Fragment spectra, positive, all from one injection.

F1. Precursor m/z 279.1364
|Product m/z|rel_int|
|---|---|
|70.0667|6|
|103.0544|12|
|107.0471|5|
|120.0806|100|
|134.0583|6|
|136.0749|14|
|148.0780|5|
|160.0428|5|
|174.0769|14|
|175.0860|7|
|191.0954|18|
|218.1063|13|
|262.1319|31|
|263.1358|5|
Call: Low-mass fragments fit 120.0806 C8H10N+, 103.0544 C8H7+. Possible markers: 120.0806 (phenylalanine immonium). Observed at 3.0 min.

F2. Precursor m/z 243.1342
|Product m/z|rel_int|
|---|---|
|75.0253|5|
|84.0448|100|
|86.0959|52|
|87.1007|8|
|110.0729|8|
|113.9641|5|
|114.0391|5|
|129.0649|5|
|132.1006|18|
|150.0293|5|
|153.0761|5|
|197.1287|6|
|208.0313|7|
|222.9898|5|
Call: Best ion formula, uncertain: C11H19N2O4+. May be an in-source fragment. Observed at 3.5 min.

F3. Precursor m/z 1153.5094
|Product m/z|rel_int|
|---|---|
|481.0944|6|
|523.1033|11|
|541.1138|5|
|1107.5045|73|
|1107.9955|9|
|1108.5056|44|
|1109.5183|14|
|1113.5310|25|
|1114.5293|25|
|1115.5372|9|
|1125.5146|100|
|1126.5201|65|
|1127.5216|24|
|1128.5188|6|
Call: Neutral losses: CO to 1125.5146, CO2 to 1109.5183, CH2O2 to 1107.5045. Observed at 6.0 min.

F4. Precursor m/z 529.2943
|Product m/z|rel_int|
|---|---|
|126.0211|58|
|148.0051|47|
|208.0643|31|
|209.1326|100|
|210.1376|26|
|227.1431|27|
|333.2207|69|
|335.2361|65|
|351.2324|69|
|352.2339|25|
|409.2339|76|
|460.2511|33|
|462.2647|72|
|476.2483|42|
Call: Likely formula C26H41NO7S ([M+NH4]+, ion C26H45N2O7S+). Class: Steroids and steroid derivatives. Observed at 4.6 min.

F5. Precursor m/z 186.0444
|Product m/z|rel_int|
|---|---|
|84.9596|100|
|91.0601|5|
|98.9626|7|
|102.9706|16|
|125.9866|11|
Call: Reads as calcium adduct ion (CaC6H12NO3+). Observed at 1.5 min.

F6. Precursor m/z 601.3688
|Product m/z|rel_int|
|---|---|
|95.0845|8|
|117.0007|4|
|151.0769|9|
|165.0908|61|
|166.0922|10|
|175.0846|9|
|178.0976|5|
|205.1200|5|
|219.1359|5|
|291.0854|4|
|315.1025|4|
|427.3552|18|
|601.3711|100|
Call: Likely formula C33H54O8 ([M+Na]+, ion C33H54NaO8+). Another ion of the same compound would help confirm this. Observed at 6.3 min.

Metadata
Organism or sample type: Acinonyx jubatus
MS platform: maXis
Study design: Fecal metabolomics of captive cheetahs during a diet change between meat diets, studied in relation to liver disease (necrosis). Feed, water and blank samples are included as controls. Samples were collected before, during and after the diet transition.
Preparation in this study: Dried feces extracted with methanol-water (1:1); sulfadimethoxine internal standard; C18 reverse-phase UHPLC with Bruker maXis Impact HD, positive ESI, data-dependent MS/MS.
This injection: material: feces; health: healthy; method: C18 positive ESI maXis; treatment: original diet (Special Beef)
Data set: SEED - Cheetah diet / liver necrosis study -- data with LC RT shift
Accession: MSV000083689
